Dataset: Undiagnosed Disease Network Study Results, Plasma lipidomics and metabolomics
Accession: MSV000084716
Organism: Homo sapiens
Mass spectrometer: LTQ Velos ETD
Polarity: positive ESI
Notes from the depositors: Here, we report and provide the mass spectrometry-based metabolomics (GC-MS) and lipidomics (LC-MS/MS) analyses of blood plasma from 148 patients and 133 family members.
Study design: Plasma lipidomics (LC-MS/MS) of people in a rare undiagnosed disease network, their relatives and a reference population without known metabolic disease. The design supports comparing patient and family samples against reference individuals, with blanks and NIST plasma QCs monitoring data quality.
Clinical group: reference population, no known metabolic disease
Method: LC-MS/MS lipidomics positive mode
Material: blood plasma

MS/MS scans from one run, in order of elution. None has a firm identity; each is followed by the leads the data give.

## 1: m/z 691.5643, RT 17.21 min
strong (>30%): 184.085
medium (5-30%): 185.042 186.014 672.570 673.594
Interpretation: Likely inorganic or metal-containing ion. A better scan would help confirm this. Estimated probability 0.67.

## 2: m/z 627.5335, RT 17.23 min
strong (>30%): 341.305 [C21H41O3+] 627.534 [precursor]
medium (5-30%): 91.054 [C7H7+] 93.070 [C7H9+] 95.085 [C7H11+] 97.101 [C7H13+] 105.070 [C8H9+] 107.085 [C8H11+] 109.101 [C8H13+] 111.117 [C8H15+] 117.070 [C9H9+] 119.085 [C9H11+] 121.101 [C9H13+] 123.117 [C9H15+] 131.085 [C10H11+] 133.101 [C10H13+] 137.132 [C10H17+] 145.101 [C11H13+] 147.117 [C11H15+] 157.101 [C12H13+] 161.132 [C12H17+] 203.179 [C15H23+] 267.267 [C18H35O+] 269.226 [C20H29+] 395.315 [C24H43O4+]
weak (<5%): 135.117 [C10H15+] 171.117 [C13H15+] 175.148 [C13H19+]
Interpretation: Best ion formula, uncertain: C41H71O4+.

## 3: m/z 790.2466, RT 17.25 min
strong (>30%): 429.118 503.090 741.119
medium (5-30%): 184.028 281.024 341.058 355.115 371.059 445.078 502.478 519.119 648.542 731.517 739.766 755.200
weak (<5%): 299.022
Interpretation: Likely siloxane background ion. A better scan would help confirm this. Estimated probability 0.93.

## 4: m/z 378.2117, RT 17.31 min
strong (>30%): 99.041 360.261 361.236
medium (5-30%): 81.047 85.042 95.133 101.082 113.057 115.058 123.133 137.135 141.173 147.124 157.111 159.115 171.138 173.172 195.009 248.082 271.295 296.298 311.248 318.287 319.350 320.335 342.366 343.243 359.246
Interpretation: Fragments with one fitting formula: 171.138 C10H19O2+, 147.124 C5H15N4O+, 101.082 C3H9N4+.

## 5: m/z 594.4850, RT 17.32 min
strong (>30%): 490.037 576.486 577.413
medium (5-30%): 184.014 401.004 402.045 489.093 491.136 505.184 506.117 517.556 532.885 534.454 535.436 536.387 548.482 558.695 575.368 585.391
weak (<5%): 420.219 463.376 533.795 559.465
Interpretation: Composition C32H69NO6P+; not identified further. A better scan would help confirm this. Some main peaks are unassigned, so the spectrum may be mixed.

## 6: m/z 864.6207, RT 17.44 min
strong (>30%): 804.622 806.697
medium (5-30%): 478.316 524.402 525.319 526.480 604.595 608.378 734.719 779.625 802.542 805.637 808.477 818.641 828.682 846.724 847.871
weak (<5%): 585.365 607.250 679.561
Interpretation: Best ion formula, uncertain: C46H90NO11S+.

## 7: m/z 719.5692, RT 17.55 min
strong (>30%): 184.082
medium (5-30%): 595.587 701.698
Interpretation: Best ion formula, uncertain: C39H80N2O7P+. A better scan would help confirm this.

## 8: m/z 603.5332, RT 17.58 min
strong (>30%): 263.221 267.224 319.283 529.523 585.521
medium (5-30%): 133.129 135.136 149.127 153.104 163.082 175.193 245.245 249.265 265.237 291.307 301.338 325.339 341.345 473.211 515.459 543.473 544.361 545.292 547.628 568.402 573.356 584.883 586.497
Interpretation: Best ion formula, uncertain: C39H71O4+.

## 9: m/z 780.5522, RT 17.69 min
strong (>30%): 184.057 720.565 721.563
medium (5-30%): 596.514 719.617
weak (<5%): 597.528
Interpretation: Best ion formula, uncertain: C44H79NO8P+. A better scan would help confirm this.

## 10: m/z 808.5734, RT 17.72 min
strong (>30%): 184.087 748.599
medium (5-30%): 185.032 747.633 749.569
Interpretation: Tentatively the lipid PC 38:6 (C46H80NO8P, [M+H]+). The selected precursor is its M+2 isotope peak. Estimated probability 0.58.

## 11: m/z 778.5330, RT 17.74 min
strong (>30%): 146.982 [C2H5NaO4P+] 595.469 719.461 [C39H69NaO8P+ (loss of C3H9N)] 778.534 [precursor]
medium (5-30%): 184.073 573.487
Interpretation: Best ion formula, uncertain: C42H78NNaO8P+. Estimated probability 0.51.

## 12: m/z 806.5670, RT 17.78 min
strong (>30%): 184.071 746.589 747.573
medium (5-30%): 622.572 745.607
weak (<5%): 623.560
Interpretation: Best ion formula, uncertain: C46H81NO8P+. A better scan would help confirm this.

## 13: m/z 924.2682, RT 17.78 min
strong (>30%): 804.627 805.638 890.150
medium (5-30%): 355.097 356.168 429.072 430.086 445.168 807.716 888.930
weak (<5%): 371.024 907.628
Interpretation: Likely siloxane background ion. A better scan would help confirm this. Estimated probability 0.93.

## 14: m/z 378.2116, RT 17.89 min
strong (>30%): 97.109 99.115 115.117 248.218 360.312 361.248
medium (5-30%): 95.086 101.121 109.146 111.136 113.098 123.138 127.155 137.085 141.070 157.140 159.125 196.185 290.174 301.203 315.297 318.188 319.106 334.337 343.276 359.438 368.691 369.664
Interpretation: Best ion formula, uncertain: C17H32NO8+. A better scan would help confirm this. Some main peaks are unassigned, so the spectrum may be mixed.

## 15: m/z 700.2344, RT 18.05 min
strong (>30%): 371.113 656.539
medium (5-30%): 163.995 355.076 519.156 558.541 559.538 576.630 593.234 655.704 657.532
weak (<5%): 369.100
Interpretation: Likely siloxane background ion. A better scan would help confirm this. Estimated probability 0.93.

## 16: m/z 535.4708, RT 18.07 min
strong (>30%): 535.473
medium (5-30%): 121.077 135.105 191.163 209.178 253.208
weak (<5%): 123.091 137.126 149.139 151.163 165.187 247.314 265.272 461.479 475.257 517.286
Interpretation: Composition C34H63O4+; not identified further. A better scan would help confirm this.

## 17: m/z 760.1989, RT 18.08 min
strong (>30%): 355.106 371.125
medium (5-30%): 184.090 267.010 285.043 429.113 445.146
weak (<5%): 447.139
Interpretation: Likely siloxane background ion. A better scan would help confirm this. Estimated probability 0.93.

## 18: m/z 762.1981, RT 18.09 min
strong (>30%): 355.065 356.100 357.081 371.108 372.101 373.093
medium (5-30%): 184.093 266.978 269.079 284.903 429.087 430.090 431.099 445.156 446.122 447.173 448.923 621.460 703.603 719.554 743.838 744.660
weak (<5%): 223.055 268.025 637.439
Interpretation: Likely siloxane background ion. A better scan would help confirm this. Estimated probability 0.93.

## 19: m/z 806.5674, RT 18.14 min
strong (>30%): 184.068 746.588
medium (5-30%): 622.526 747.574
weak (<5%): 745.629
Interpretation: Composition C46H81NO8P+; not identified further. A better scan would help confirm this. Some main peaks are unassigned, so the spectrum may be mixed.
